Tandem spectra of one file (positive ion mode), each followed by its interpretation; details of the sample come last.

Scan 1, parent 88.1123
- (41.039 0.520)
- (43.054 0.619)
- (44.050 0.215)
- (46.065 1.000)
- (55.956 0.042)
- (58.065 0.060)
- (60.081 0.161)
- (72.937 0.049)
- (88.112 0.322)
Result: Ion C5H14N+, likely [M+H]+ of C5H13N; structure open. Likely class: Organonitrogen compounds.
Assigned peaks: m/z 41.039 C3H5+ loss of C2H9N | m/z 43.054 C3H7+ loss of C2H7N | m/z 44.050 C2H6N+ loss of C3H8 | m/z 46.065 C2H8N+ loss of C3H6 | m/z 58.065 C3H8N+ loss of C2H6 | m/z 60.081 C3H10N+ loss of C2H4 | m/z 88.112 C5H14N+ (precursor)
Structure candidates for C5H13N [M+H]+, most likely first: N-ethylpropan-1-amine, CCCNCC 16% | N,N-dimethylpropan-1-amine, CCCN(C)C 8% | N-ethylpropan-2-amine, CCNC(C)C 4% | methanidyl-methyl-propan-2-ylazanium, [CH2-][NH+](C)C(C)C 3% | not listed 69%

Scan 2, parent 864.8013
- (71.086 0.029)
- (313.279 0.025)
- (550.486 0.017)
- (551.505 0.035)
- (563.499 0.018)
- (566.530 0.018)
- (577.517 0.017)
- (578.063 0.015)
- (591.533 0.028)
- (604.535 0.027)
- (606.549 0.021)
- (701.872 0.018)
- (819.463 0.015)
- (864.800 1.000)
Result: Ion formula probably C54H106NO6+.

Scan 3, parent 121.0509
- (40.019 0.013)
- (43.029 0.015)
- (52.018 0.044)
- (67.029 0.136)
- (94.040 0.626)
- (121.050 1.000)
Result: Likely Purine, c1ncc2nc[nH]c2n1 (C5H4N4, [M+H]+).
Assigned peaks: m/z 52.018 C3H2N+ loss of C2H3N3 | m/z 67.029 C3H3N2+ loss of C2H2N2 | m/z 94.040 C4H4N3+ loss of HCN | m/z 121.050 C5H5N4+ (precursor)
Structure candidates for C5H4N4 [M+H]+, most likely first: Purine, c1ncc2nc[nH]c2n1 86% | not listed 14%

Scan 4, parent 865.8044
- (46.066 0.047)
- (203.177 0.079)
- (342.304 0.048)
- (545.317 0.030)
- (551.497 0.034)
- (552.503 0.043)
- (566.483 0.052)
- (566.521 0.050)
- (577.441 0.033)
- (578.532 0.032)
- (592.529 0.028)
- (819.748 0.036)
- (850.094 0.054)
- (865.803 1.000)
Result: Ion formula probably C54H106NO6+. The selected precursor is its M+1 isotope peak.

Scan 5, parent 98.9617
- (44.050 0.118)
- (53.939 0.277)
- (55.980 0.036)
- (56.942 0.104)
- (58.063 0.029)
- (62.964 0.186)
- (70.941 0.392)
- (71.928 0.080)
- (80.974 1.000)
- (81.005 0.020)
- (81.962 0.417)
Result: Reads as inorganic or metal-containing ion.

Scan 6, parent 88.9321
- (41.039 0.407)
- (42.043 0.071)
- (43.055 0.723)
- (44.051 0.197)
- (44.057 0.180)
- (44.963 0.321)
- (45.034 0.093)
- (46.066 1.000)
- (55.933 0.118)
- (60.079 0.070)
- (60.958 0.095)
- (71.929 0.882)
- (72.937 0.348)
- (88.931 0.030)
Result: Reads as iron adduct ion (FeHO2+).

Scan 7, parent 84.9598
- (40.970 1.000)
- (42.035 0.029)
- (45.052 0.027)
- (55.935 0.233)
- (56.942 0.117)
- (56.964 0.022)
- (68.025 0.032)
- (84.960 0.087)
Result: Reads as inorganic or metal-containing ion.

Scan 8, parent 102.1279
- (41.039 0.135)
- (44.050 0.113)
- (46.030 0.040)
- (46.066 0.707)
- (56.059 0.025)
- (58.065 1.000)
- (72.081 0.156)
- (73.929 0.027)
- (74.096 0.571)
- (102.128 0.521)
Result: Likely Triethylamine, CCN(CC)CC (C6H15N, [M+H]+). Likely class: Organonitrogen compounds.
Assigned peaks: m/z 41.039 C3H5+ loss of C3H11N | m/z 44.050 C2H6N+ loss of C4H10 | m/z 46.066 C2H8N+ loss of C4H8 | m/z 58.065 C3H8N+ loss of C3H8 | m/z 72.081 C4H10N+ loss of C2H6 | m/z 74.096 C4H12N+ loss of C2H4 | m/z 102.128 C6H16N+ (precursor)
Structure candidates for C6H15N [M+H]+, most likely first: Triethylamine, CCN(CC)CC 80% | not listed 20%

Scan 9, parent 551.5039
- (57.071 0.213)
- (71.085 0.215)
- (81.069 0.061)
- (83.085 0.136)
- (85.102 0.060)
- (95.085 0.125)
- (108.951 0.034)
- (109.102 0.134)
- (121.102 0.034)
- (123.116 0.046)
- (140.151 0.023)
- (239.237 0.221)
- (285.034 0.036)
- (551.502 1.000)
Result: Ion formula probably C35H67O4+.
Assigned peaks: m/z 57.071 C4H9+ | m/z 71.085 C5H11+ | m/z 81.069 C6H9+ | m/z 83.085 C6H11+ | m/z 85.102 C6H13+ | m/z 95.085 C7H11+ | m/z 109.102 C8H13+ | m/z 123.116 C9H15+ | m/z 239.237 C16H31O+ | m/z 551.502 C35H67O4+ (precursor)

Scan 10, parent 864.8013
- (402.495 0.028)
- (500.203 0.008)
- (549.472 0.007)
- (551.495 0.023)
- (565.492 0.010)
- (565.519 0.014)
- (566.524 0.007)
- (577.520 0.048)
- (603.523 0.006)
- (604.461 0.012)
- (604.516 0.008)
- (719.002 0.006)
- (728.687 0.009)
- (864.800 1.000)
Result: Ion C54H106NO6+, likely [M+NH4]+ of C54H102O6; structure open.

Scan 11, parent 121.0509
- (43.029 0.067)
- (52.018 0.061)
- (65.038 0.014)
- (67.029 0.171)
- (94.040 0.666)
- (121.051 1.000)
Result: Likely Purine, c1ncc2nc[nH]c2n1 (C5H4N4, [M+H]+).
Assigned peaks: m/z 52.018 C3H2N+ loss of C2H3N3 | m/z 67.029 C3H3N2+ loss of C2H2N2 | m/z 94.040 C4H4N3+ loss of HCN | m/z 121.051 C5H5N4+ (precursor)
Structure candidates for C5H4N4 [M+H]+, most likely first: Purine, c1ncc2nc[nH]c2n1 86% | not listed 14%

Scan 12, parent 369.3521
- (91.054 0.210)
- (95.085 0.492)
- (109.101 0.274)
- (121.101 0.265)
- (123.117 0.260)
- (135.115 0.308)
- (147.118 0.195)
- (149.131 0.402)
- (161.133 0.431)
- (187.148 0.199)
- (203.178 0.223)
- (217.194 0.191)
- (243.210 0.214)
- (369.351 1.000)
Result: [M+H-H2O]+ of C27H46O; probably Cholesterol, CC(C)CCCC(C)C1CCC2C3CC=C4CC(O)CCC4(C)C3CCC12C or a near isomer.
Assigned peaks: m/z 91.054 C7H7+ | m/z 95.085 C7H11+ | m/z 109.101 C8H13+ | m/z 121.101 C9H13+ | m/z 123.117 C9H15+ | m/z 161.133 C12H17+ | m/z 187.148 C14H19+ | m/z 203.178 C15H23+ | m/z 217.194 C16H25+ | m/z 243.210 C18H27+ | m/z 369.351 C27H45+ (precursor)
Structure candidates for C27H46O [M+H-H2O]+, most likely first: Cholesterol, CC(C)CCCC(C)C1CCC2C3CC=C4CC(O)CCC4(C)C3CCC12C 41% | CCCCCCC(C)C1CCC2C3CC=C4CC(O)CCC4(C)C3CCC12C 8% | CC(CCC(C)(C)C)C1CCC2C3CC=C4CC(O)CCC4(C)C3CCC12C 5% | 5,6beta-Epoxy-5beta-cholestane, CC(C)CCCC(C)C1CCC2C3CC4OC45CCCCC5(C)C3CCC12C 5% | not listed 41%

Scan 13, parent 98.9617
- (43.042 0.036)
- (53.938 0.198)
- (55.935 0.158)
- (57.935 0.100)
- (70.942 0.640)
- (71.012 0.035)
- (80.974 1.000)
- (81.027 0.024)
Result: Reads as inorganic or metal-containing ion.

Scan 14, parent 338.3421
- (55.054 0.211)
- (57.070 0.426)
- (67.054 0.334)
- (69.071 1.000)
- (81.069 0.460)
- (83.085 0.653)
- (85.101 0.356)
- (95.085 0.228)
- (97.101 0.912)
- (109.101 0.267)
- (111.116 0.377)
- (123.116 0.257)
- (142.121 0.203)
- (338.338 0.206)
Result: A weak lead: FA 22:1 amide, C22H43NO, [M+H]+.
Assigned peaks: m/z 55.054 C4H7+ | m/z 57.070 C4H9+ | m/z 67.054 C5H7+ | m/z 69.071 C5H9+ | m/z 81.069 C6H9+ | m/z 83.085 C6H11+ | m/z 85.101 C6H13+ | m/z 95.085 C7H11+ | m/z 97.101 C7H13+ | m/z 109.101 C8H13+ | m/z 111.116 C8H15+ | m/z 338.338 C22H44NO+ (precursor)

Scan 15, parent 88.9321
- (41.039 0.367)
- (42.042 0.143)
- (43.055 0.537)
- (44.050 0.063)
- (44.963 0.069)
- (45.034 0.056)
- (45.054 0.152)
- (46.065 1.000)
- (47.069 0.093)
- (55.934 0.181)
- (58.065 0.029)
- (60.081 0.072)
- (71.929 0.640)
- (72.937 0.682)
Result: Reads as iron adduct ion (FeHO2+).

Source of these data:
Source: Homo sapiens
Instrument: 6545 Q-TOF LC/MS
Study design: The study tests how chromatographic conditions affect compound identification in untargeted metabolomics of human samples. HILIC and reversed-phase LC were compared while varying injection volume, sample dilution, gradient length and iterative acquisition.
Dose: 10 uL injection
Project: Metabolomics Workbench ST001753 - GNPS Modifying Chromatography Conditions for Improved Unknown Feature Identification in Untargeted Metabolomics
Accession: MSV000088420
